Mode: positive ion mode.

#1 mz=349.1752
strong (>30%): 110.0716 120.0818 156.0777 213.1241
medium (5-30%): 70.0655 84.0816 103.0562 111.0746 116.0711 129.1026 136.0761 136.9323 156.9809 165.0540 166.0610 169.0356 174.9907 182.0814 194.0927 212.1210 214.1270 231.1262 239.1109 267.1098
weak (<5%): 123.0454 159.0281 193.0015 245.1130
By mass alone: 120.0818 C8H10N+, 116.0711 C5H10NO2+, 110.0716 C5H8N3+, 84.0816 C5H10N+, 70.0655 C4H8N+. Commonly read as 120.0818 (phenylalanine immonium), 110.0716 (histidine immonium), though other structures fit. No confident formula. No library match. Observed at 0.4 min.

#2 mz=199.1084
strong (>30%): 100.0759 [C5H10NO+ (loss of C4H5NO2)] 121.0771 [C7H9N2+ (loss of C2H6O3)]
medium (5-30%): 107.0626 108.0690 109.0761 [C6H9N2+ (loss of C3H6O3)] 110.0786 122.0811 125.0687 133.0772 [C8H9N2+ (loss of CH6O3)] 134.0829 135.0923 [C8H11N2+ (loss of CH2O2 + H2O)] 137.0735 145.0765 [C9H9N2+ (loss of 3 H2O)] 163.0869 [C9H11N2O+ (loss of 2 H2O)]
weak (<5%): 101.0788
Ion C9H15N2O3+, likely [M+H]+ of C9H14N2O3; structure open. This scan alone may not settle the call. Confidence 0.77. Observed at 0.8 min.

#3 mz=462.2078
strong (>30%): 173.0926 [C7H13N2O3+] 270.1461 [C12H20N3O4+ (loss of C11H12OS)] 445.1823 [C23H29N2O5S+ (loss of NH3)] 462.2064 [C23H32N3O5S+ precursor]
medium (5-30%): 126.0561 [C6H8NO2+] 129.1028 [C6H13N2O+] 151.1238 [C9H15N2+] 167.1190 [C9H15N2O+] 185.1060 195.0784 195.1140 [C10H15N2O2+] 244.1283 [C16H20S+•] 247.1195 248.0991 [C13H16N2OS+•] 271.1497 272.1112 [C16H18NOS+ (loss of C7H14N2O4)] 287.1154 [C16H17NO4+•] 290.1222 [C16H20NO2S+ (loss of C7H12N2O3)] 329.1363 347.1425 [C18H23N2O3S+ (loss of C5H9NO2)] 348.1288 [C18H22NO4S+ (loss of C5H10N2O)] 365.1542 [C18H25N2O4S+ (loss of C5H7NO)] 367.1998 368.2076 420.1835 427.1736 444.2033 446.1906 [C23H30N2O5S+•]
Best ion formula, uncertain: C23H32N3O5S+. Confidence 0.54. Observed at 1.1 min.

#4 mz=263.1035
strong (>30%): 120.0817 [C8H10N+ (loss of C5H5NO4)]
medium (5-30%): 74.0607 [C3H8NO+ (loss of C10H7NO3)] 86.0975 91.0535 103.0533 110.0720 154.0659 [C11H8N+ (loss of C2H7NO4)] 166.0870 [C9H12NO2+ (loss of C4H3NO2)] 172.0757 [C11H10NO+ (loss of C2H5NO3)] 175.0050 200.0698
weak (<5%): 84.0473 130.0686 131.0493 [C9H7O+ (loss of C4H8N2O3)] 132.0797 175.0897
Best ion formula, uncertain: C13H15N2O4+. Class: Carboxylic acids and derivatives. Confidence 0.70. Observed at 1.6 min.

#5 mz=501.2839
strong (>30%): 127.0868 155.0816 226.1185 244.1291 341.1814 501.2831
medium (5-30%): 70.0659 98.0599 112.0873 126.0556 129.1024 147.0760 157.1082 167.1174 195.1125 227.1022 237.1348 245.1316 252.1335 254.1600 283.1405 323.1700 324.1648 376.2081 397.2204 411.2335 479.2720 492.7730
By mass alone: 126.0556 C6H8NO2+, 112.0873 C5H10N3+, 70.0659 C4H8N+. Commonly read as 70.0659 (proline immonium), though other structures fit. No confident formula. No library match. Observed at 2.2 min.

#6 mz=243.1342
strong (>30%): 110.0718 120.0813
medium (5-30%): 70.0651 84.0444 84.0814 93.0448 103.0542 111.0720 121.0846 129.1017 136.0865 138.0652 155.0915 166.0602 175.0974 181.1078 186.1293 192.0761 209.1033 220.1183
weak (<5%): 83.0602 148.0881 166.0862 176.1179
By mass alone: 120.0813 C8H10N+, 110.0718 C5H8N3+, 103.0542 C8H7+, 93.0448 C5H5N2+, 84.0814 C5H10N+, 84.0444 C4H6NO+, 70.0651 C4H8N+. Commonly read as 120.0813 (phenylalanine immonium), 110.0718 (histidine immonium), 84.0814 (lysine or pipecolate immonium), though other structures fit. No confident formula. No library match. Observed at 2.3 min.

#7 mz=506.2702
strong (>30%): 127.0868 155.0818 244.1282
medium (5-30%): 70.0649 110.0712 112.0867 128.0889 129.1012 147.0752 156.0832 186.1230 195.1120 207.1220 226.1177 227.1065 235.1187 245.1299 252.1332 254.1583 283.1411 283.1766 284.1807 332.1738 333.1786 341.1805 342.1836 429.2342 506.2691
By mass alone: 112.0867 C5H10N3+, 110.0712 C5H8N3+, 70.0649 C4H8N+. Commonly read as 110.0712 (histidine immonium), 70.0649 (proline immonium), though other structures fit. No confident formula. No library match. Observed at 2.3 min.

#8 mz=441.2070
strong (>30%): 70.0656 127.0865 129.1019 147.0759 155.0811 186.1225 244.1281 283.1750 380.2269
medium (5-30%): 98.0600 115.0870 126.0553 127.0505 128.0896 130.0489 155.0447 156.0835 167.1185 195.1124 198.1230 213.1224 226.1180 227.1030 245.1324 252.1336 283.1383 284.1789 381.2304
By mass alone: 127.0505 C5H7N2O2+, 115.0870 C5H11N2O+, 70.0656 C4H8N+. Commonly read as 70.0656 (proline immonium), though other structures fit. No confident formula. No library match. Observed at 2.4 min.

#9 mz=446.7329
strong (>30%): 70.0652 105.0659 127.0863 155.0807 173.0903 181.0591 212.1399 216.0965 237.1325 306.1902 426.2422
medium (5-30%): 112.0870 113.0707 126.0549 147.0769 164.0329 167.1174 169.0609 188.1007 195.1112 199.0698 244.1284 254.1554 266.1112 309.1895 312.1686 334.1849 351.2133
By mass alone: 169.0609 C7H9N2O3+, 147.0769 C5H11N2O3+, 113.0707 C5H9N2O+, 112.0870 C5H10N3+, 105.0659 C3H9N2O2+, 70.0652 C4H8N+. Commonly read as 70.0652 (proline immonium), though other structures fit. No confident formula. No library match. Observed at 2.5 min.

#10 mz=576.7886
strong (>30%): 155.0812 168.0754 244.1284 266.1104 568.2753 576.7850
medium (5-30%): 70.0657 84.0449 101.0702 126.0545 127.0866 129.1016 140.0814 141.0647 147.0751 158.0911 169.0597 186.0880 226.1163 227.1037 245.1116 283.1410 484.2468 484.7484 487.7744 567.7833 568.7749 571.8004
By mass alone: 84.0449 C4H6NO+, 70.0657 C4H8N+. Commonly read as 70.0657 (proline immonium), though other structures fit. No confident formula. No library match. Observed at 2.5 min.

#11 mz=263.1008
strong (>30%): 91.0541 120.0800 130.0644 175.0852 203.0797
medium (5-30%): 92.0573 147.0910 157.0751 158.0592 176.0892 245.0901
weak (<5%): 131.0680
Neutral losses: H2O to 245.0901, C2H4O2 to 203.0797. By mass alone: 91.0541 C7H7+. Commonly read as 91.0541 (benzyl or tropylium), though other structures fit. No confident formula. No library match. Observed at 2.7 min.

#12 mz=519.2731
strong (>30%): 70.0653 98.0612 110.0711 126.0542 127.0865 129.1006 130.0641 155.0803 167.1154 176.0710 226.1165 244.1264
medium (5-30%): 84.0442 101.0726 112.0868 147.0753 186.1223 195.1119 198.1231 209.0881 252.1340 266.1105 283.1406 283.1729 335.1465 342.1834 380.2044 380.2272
By mass alone: 112.0868 C5H10N3+, 110.0711 C5H8N3+, 98.0612 C5H8NO+, 84.0442 C4H6NO+, 70.0653 C4H8N+. Commonly read as 110.0711 (histidine immonium), 84.0442 (glutamate or glutamine fragment), 70.0653 (proline immonium), though other structures fit. No confident formula. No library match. Observed at 2.7 min.

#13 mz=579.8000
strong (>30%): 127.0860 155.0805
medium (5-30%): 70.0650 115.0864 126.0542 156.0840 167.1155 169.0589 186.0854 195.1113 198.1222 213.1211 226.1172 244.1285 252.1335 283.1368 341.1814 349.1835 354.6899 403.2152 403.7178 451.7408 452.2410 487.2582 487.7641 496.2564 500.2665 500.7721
By mass alone: 115.0864 C5H11N2O+, 70.0650 C4H8N+. Commonly read as 70.0650 (proline immonium), though other structures fit. No confident formula. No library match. Observed at 2.8 min.

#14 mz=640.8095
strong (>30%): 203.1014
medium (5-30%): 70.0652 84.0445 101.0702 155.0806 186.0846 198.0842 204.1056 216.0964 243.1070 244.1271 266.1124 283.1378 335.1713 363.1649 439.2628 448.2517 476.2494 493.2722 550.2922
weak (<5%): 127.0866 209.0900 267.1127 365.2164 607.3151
By mass alone: 84.0445 C4H6NO+, 70.0652 C4H8N+. No confident formula. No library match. Observed at 2.9 min.

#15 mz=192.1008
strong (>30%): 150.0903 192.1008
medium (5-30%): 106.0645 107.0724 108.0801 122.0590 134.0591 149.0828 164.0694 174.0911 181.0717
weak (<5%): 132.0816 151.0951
Neutral losses: H2O to 174.0911, C2H4 to 164.0694, C2H2O to 150.0903. By mass alone: 149.0828 C7H9N4+, 132.0816 C9H10N+. No confident formula. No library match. Observed at 2.9 min.

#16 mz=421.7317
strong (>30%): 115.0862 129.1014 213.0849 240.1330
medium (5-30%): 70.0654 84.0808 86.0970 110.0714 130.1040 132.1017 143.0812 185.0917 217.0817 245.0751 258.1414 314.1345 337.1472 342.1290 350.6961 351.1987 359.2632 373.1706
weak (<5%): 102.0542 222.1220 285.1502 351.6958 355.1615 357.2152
By mass alone: 110.0714 C5H8N3+, 86.0970 C5H12N+, 84.0808 C5H10N+, 70.0654 C4H8N+. Commonly read as 84.0808 (lysine or pipecolate immonium), though other structures fit. No confident formula. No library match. Observed at 3.0 min.

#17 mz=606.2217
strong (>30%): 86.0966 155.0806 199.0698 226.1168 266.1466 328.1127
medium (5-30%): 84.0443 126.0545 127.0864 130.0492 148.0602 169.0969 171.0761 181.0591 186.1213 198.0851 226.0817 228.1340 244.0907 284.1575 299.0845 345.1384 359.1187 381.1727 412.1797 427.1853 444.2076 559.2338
By mass alone: 86.0966 C5H12N+, 84.0443 C4H6NO+. Commonly read as 86.0966 (leucine or isoleucine immonium), 84.0443 (glutamate or glutamine fragment), though other structures fit. No confident formula. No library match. Observed at 3.0 min.

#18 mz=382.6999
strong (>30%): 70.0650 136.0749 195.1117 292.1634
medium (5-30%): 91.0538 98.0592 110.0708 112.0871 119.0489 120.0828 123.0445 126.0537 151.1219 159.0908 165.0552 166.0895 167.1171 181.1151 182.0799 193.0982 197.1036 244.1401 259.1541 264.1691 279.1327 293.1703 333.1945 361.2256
By mass alone: 123.0445 C7H7O2+, 112.0871 C5H10N3+, 70.0650 C4H8N+. Commonly read as 70.0650 (proline immonium), though other structures fit. No confident formula. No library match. Observed at 3.2 min.

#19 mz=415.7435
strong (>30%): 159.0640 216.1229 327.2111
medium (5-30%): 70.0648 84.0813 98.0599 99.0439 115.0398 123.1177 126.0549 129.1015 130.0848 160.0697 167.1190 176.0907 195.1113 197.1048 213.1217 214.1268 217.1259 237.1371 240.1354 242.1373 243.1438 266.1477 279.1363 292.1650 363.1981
By mass alone: 167.1190 C9H15N2O+, 123.1177 C9H15+, 115.0398 C5H7O3+, 84.0813 C5H10N+, 70.0648 C4H8N+. Commonly read as 70.0648 (proline immonium), though other structures fit. No confident formula. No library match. Observed at 3.2 min.

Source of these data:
Species: Homo sapiens
Instrument: maXis
Run details: time: time point 7; material: saliva; extract: methanol
Title: SEED - Saliva Metabolomics
Keywords: SEED, Saliva
Accession: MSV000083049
